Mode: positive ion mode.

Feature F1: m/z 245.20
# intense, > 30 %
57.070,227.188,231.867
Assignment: Likely inorganic or metal-containing ion. This scan alone may not settle the call. Estimated probability 0.78. It comes off at 15.9 min.

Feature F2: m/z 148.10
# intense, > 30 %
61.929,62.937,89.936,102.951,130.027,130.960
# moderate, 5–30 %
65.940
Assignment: Likely inorganic or metal-containing ion. This scan alone may not settle the call. Estimated probability 0.78. It comes off at 15.9 min.

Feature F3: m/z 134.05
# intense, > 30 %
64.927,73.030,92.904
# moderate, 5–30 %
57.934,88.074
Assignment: Likely inorganic or metal-containing ion. Estimated probability 0.80. It comes off at 15.9 min.

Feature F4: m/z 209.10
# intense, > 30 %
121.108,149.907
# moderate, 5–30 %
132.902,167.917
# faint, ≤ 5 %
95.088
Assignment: Likely inorganic or metal-containing ion. This scan alone may not settle the call. Estimated probability 0.78. It comes off at 15.8 min.

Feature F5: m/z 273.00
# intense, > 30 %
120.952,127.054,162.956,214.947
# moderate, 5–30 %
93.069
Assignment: Likely inorganic or metal-containing ion. This scan alone may not settle the call. Estimated probability 0.78. It comes off at 15.8 min.

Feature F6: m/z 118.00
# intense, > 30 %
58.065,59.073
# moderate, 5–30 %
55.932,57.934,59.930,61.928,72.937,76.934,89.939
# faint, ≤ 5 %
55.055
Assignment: Likely inorganic or metal-containing ion. This scan alone may not settle the call. Estimated probability 0.78. It comes off at 15.8 min.

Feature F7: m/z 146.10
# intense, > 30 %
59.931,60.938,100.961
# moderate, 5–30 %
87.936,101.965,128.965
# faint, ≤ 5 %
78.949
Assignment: Likely inorganic or metal-containing ion. Estimated probability 0.80. It comes off at 15.9 min.

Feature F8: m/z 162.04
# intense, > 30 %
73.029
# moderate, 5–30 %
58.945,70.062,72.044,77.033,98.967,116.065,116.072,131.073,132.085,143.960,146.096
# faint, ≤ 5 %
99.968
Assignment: Small ions: 73.029 C3H5O2+, 72.044 C3H6NO+. It comes off at 15.8 min.

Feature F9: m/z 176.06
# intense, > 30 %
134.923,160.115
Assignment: Likely inorganic or metal-containing ion. This scan alone may not settle the call. Estimated probability 0.78. It comes off at 15.8 min.

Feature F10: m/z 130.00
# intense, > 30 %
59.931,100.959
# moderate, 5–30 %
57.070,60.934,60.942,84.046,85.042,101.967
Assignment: Likely inorganic or metal-containing ion. Estimated probability 0.80. It comes off at 15.9 min.

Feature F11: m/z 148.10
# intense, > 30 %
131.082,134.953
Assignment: Likely inorganic or metal-containing ion. This scan alone may not settle the call. Estimated probability 0.78. It comes off at 15.9 min.

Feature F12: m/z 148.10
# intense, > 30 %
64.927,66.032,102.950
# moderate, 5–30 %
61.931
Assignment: Likely inorganic or metal-containing ion. This scan alone may not settle the call. Estimated probability 0.78. It comes off at 15.9 min.

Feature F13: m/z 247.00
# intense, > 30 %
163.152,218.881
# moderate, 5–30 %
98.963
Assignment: Likely inorganic or metal-containing ion. This scan alone may not settle the call. Estimated probability 0.78. It comes off at 15.8 min.

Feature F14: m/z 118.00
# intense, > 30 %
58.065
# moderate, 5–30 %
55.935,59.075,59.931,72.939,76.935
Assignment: Likely inorganic or metal-containing ion. This scan alone may not settle the call. Estimated probability 0.78. It comes off at 15.9 min.

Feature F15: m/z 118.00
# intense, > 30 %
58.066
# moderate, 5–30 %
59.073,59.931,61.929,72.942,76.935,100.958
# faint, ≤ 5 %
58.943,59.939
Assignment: Likely inorganic or metal-containing ion. This scan alone may not settle the call. Estimated probability 0.78. It comes off at 15.9 min.

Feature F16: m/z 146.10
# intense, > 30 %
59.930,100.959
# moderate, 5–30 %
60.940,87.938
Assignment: Likely inorganic or metal-containing ion. This scan alone may not settle the call. Estimated probability 0.78. It comes off at 15.9 min.

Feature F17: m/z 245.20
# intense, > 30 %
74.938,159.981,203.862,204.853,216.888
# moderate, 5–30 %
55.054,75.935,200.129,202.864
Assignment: Likely inorganic or metal-containing ion. This scan alone may not settle the call. Estimated probability 0.78. It comes off at 15.8 min.

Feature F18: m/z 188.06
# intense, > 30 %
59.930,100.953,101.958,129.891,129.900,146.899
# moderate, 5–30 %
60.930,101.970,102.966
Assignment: Likely inorganic or metal-containing ion. Estimated probability 0.80. It comes off at 15.8 min.

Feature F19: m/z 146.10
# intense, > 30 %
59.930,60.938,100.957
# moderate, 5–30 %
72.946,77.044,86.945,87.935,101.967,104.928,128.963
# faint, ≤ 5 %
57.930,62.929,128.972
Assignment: Likely inorganic or metal-containing ion. Estimated probability 0.80. It comes off at 15.9 min.

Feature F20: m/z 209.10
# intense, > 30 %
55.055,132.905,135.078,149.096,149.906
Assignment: Likely inorganic or metal-containing ion. This scan alone may not settle the call. Estimated probability 0.78. It comes off at 15.9 min.

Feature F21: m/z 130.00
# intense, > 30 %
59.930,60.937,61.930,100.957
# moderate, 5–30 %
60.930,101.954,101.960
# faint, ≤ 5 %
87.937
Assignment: Likely inorganic or metal-containing ion. Estimated probability 0.80. It comes off at 15.8 min.

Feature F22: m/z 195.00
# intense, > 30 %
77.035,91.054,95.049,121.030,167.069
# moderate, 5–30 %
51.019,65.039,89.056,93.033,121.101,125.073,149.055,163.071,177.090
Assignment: No annotation. It comes off at 15.9 min.

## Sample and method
Organism: Mus musculus
MS platform: ABI Sciex 5600 TripleTOF
Study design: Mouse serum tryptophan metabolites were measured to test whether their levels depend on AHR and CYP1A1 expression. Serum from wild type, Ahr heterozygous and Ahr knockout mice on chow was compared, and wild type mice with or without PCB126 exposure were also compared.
Genotype: Ahr heterozygous (Ahr+/-)
Material: serum
Treatment: none (chow diet)
Sample: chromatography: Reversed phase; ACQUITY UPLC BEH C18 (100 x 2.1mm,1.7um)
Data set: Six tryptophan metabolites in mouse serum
